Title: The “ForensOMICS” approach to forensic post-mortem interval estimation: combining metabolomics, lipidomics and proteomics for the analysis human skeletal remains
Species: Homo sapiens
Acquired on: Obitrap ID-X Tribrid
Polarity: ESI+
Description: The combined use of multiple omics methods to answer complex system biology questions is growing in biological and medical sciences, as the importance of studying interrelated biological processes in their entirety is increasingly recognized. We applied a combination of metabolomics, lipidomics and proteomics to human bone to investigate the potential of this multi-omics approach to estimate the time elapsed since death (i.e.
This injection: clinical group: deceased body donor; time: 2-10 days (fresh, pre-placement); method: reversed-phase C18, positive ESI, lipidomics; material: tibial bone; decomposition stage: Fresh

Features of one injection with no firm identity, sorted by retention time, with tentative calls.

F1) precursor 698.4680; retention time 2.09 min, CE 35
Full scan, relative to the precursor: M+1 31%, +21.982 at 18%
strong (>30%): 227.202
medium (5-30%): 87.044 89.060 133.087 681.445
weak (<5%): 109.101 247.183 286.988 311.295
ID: Small ions: 89.060 C4H9O2+, 87.044 C4H7O2+.

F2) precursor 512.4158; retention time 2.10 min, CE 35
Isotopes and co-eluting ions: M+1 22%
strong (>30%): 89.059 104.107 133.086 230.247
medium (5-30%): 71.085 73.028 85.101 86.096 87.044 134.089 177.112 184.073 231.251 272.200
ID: Ion formula C26H58NO8+; adduct and structure open. Likely class: Organooxygen compounds. This scan alone may not settle the call. Confidence 0.97.
Peaks:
71.085 C5H11+
73.028 C3H5O2+
85.101 C6H13+
87.044 C4H7O2+
89.059 C4H9O2+
133.086 C6H13O3+
177.112 C8H17O4+
184.073 C9H12O4+•
230.247 C14H32NO+
272.200 C18H26NO+

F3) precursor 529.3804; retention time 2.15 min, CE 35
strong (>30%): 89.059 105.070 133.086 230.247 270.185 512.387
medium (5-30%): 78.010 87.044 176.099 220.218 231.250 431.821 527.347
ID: Small ions: 133.086 C6H13O3+, 105.070 C8H9+, 89.059 C4H9O2+, 87.044 C4H7O2+. The spectrum may be mixed.

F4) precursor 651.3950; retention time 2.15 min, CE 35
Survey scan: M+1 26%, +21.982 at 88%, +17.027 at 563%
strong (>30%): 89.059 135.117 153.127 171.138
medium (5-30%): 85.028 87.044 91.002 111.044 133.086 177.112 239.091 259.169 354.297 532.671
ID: C32H59O13+; most likely C32H58O13 as [M+H]+. No structure assigned. Confidence 0.73.
Peaks:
85.028 C4H5O2+
87.044 C4H7O2+
89.059 C4H9O2+
91.002 C2H3O4+
111.044 C6H7O2+
133.086 C6H13O3+
135.117 C10H15+
153.127 C10H17O+
171.138 C10H19O2+
177.112 C8H17O4+
239.091 C12H15O5+
259.169 C17H23O2+
Candidates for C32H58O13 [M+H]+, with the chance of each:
Rha-Rha-C10-C10, CCCCCCCC(CC(=O)O)OC(=O)CC(CCCCCCC)OC1OC(C)C(O)C(O)C1OC1OC(C)C(O)C(O)C1O 0.39
CCCCCCCC(CC(=O)O)OC(=O)CC(CCCCCCC)OC1OC(C)C(O)C(OC2OC(C)C(O)C(O)C2O)C1O 0.09
something else 0.52

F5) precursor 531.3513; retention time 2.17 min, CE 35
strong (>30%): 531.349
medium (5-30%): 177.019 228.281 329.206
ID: Tentative composition C26H52NaO9+. Another ion of the same compound would help confirm this.

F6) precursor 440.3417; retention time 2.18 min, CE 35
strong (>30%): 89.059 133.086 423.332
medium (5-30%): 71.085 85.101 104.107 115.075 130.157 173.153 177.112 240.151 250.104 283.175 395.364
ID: Small ions: 173.153 C10H21O2+, 133.086 C6H13O3+, 115.075 C6H11O2+, 104.107 C5H14NO+, 89.059 C4H9O2+, 85.101 C6H13+, 71.085 C5H11+.

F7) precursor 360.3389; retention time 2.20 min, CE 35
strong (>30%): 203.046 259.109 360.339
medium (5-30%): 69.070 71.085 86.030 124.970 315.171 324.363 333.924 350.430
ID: Small ions: 71.085 C5H11+, 69.070 C5H9+. The spectrum may be mixed.

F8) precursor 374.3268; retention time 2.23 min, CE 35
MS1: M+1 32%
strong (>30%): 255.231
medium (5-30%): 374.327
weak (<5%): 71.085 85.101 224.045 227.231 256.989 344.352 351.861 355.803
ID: Tentative composition C21H44NO4+. Confidence 0.50.
Peaks:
71.085 C5H11+
255.231 C16H31O2+
374.327 C21H44NO4+ (precursor)

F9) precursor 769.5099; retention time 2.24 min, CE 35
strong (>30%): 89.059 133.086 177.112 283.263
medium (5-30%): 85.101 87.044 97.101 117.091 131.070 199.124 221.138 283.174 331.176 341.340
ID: Small ions: 133.086 C6H13O3+, 131.070 C6H11O3+, 117.091 C6H13O2+, 97.101 C7H13+, 89.059 C4H9O2+, 87.044 C4H7O2+, 85.101 C6H13+.

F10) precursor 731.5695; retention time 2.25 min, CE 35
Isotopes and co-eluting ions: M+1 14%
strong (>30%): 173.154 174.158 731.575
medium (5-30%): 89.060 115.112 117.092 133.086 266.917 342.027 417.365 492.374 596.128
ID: Tentative composition C37H80NO12+. What was isolated is the M+1 isotope of that ion.

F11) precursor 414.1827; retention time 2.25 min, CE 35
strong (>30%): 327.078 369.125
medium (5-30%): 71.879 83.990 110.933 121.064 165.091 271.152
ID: Precursor loses C2H7N to 369.125. Small ions: 165.091 C10H13O2+, 121.064 C8H9O+.

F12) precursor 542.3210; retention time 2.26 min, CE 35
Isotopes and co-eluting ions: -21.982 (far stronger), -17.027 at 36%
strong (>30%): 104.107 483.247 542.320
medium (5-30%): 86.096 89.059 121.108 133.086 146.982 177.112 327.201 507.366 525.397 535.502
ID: Probably LPC 18:2, C26H50NO7P, as [M+Na]+. Confidence 0.76.
Peaks:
86.096 C5H12N+
104.107 C5H14NO+
146.982 C2H5NaO4P+
483.247 C23H41NaO7P+ (loss of C3H9N)
542.320 C26H50NNaO7P+ (precursor)

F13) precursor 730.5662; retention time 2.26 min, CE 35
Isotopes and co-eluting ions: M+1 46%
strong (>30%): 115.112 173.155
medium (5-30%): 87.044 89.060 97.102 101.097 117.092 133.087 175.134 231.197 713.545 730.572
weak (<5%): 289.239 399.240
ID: Tentative composition C37H80NO12+. This scan alone may not settle the call.

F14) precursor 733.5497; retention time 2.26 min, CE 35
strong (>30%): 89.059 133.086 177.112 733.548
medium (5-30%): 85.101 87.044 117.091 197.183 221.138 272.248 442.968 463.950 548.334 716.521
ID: Small ions: 133.086 C6H13O3+, 117.091 C6H13O2+, 89.059 C4H9O2+, 87.044 C4H7O2+, 85.101 C6H13+. Tentative formulas, best first: C39H78N2O8P+ (69% of fragment height). The spectrum may be mixed.

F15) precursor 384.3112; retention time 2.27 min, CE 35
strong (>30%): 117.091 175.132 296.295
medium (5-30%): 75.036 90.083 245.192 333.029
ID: Small ions: 117.091 C6H13O2+. Tentative formulas, best first: C22H42NO4+ (53% of fragment height).

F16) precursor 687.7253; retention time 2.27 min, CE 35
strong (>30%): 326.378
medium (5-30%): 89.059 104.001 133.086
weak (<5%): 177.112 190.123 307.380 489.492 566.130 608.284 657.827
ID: Small ions: 133.086 C6H13O3+, 89.059 C4H9O2+.

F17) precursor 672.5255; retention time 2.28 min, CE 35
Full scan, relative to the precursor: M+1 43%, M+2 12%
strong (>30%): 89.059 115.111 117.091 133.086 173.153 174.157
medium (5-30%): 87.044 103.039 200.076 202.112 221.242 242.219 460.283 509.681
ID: Tentative composition C34H74NO11+. This scan alone may not settle the call. Confidence 0.71.
Peaks:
87.044 C4H7O2+
89.059 C4H9O2+
103.039 C4H7O3+
115.111 C7H15O+
117.091 C6H13O2+
133.086 C6H13O3+
173.153 C10H21O2+
200.076 C5H14NO7+

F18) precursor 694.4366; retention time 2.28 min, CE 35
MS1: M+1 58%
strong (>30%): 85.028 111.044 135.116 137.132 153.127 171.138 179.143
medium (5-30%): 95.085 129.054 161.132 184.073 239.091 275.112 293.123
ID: C34H64NO13+; most likely C34H60O13 as [M+NH4]+. No structure assigned. Confidence 0.71.
Peaks:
85.028 C4H5O2+
95.085 C7H11+
111.044 C6H7O2+
129.054 C6H9O3+
135.116 C10H15+
137.132 C10H17+
153.127 C10H17O+
161.132 C12H17+
171.138 C10H19O2+
179.143 C12H19O+
184.073 C9H12O4+•
239.091 C12H15O5+
275.112 C12H19O7+
293.123 C12H21O8+

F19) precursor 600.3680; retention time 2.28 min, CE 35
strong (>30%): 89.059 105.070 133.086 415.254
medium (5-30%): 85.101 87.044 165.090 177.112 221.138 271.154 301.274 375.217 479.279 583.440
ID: Small ions: 133.086 C6H13O3+, 105.070 C8H9+, 89.059 C4H9O2+, 87.044 C4H7O2+, 85.101 C6H13+. The spectrum may be mixed.

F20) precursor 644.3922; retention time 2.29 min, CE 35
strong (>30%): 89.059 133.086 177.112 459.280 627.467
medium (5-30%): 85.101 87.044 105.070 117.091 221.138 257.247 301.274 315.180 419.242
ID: Tentative formulas, best first: C33H59NO9P+ (92% of fragment height). Under C33H59NO9P+: assigned ions: 419.242 C24H35O6+, 315.180 C16H27O6+, 301.274 C18H37O3+, 257.247 C16H33O2+, 117.091 C6H13O2+, 105.070 C8H9+, 87.044 C4H7O2+, 85.101 C6H13+. The spectrum may be mixed.

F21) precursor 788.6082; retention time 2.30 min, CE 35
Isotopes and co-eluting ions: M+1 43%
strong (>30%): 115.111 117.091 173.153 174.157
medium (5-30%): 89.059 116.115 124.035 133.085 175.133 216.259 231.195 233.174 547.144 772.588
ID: Tentative composition C40H86NO13+. This scan alone may not settle the call. Confidence 0.71.
Peaks:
89.059 C4H9O2+
115.111 C7H15O+
117.091 C6H13O2+
133.085 C6H13O3+
173.153 C10H21O2+
175.133 C9H19O3+
231.195 C13H27O3+
233.174 C12H25O4+
Candidates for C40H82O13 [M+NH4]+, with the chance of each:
CCCCCCCCCCCCCCCCOCCOCCOCCOCCOCCOCCOCCOCCOCCOCCOCCOCCO 0.18
CCCCCCCCCCOCCOCCOCCOCCOCCOCCOCCOCCOCCOCCOCCOCCOCCCCCC 0.03
something else 0.79

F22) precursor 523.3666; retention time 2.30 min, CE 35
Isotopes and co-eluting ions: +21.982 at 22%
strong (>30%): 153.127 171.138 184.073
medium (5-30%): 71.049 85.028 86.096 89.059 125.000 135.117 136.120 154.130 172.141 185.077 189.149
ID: Small ions: 171.138 C10H19O2+, 153.127 C10H17O+, 135.117 C10H15+, 89.059 C4H9O2+, 86.096 C5H12N+, 85.028 C4H5O2+, 71.049 C4H7O+.

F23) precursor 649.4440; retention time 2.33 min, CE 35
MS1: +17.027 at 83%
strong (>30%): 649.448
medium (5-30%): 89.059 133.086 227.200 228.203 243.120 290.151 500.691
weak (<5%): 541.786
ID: Small ions: 133.086 C6H13O3+, 89.059 C4H9O2+.

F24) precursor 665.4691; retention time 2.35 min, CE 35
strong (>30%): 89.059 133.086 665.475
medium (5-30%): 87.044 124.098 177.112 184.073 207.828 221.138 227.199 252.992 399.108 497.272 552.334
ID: Small ions: 133.086 C6H13O3+, 89.059 C4H9O2+, 87.044 C4H7O2+.

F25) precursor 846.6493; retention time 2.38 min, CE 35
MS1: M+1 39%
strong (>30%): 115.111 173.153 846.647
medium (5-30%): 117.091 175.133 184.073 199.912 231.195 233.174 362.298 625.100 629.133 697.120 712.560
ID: C43H92NO14+; most likely C43H88O14 as [M+NH4]+. No structure assigned. Likely class: Organooxygen compounds. Confidence 0.80.
Peaks:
115.111 C7H15O+
117.091 C6H13O2+
173.153 C10H21O2+
175.133 C9H19O3+
184.073 C9H12O4+•
231.195 C13H27O3+
233.174 C12H25O4+
846.647 C43H92NO14+ (precursor)
Candidates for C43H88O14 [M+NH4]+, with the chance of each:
CCCCOCC(C)OCC(C)OCC(C)OCC(C)OCC(C)OCC(C)OCC(C)OCC(C)OCC(C)OCC(C)OCC(C)OCC(C)OCC(C)O (in silico) 0.17
CCCCOC(C)COC(C)COC(C)COC(C)COC(C)COC(C)COC(C)COC(C)COC(C)COC(C)COC(C)COC(C)COC(C)CO 0.09
something else 0.74

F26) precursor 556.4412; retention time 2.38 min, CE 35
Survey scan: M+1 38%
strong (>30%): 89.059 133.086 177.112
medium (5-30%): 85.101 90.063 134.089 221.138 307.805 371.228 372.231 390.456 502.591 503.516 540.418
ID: [M+NH4]+ of C28H58O9; a weak lead is Octaethylene glycol monododecyl ether, CCCCCCCCCCCCOCCOCCOCCOCCOCCOCCOCCOCCO or something close to it. Likely class: Organooxygen compounds. Confidence 0.52.
Peaks:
85.101 C6H13+
89.059 C4H9O2+
133.086 C6H13O3+
177.112 C8H17O4+
221.138 C10H21O5+
Candidates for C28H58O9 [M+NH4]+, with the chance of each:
Octaethylene glycol monododecyl ether, CCCCCCCCCCCCOCCOCCOCCOCCOCCOCCOCCOCCO 0.41
something else 0.59

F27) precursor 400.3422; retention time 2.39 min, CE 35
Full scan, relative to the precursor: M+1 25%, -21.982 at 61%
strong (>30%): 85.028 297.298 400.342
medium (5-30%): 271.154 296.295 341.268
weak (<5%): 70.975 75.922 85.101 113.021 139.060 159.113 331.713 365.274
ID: Ion formula C23H46NO4+; adduct and structure open. Likely class: Fatty Acyls. This scan alone may not settle the call. Confidence 0.97.
Peaks:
85.028 C4H5O2+
296.295 C19H38NO+
341.268 C20H37O4+ (loss of C3H9N)
400.342 C23H46NO4+ (precursor)

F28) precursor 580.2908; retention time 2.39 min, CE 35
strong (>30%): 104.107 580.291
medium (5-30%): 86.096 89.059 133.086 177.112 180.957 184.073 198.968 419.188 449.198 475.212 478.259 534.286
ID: Small ions: 133.086 C6H13O3+, 104.107 C5H14NO+, 89.059 C4H9O2+, 86.096 C5H12N+. The spectrum may be mixed.

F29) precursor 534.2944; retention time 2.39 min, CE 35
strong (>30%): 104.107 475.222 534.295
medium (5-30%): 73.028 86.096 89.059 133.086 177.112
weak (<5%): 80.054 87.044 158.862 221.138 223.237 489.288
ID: A weak lead: LPC 16:0, C24H50NO7P, [M+K]+. Another ion of the same compound would help confirm this. Confidence 0.61. The spectrum may be mixed.
Peaks:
73.028 C3H5O2+
86.096 C5H12N+
104.107 C5H14NO+
475.222 C21H41KO7P+ (loss of C3H9N)
534.295 C24H50KNO7P+ (precursor)
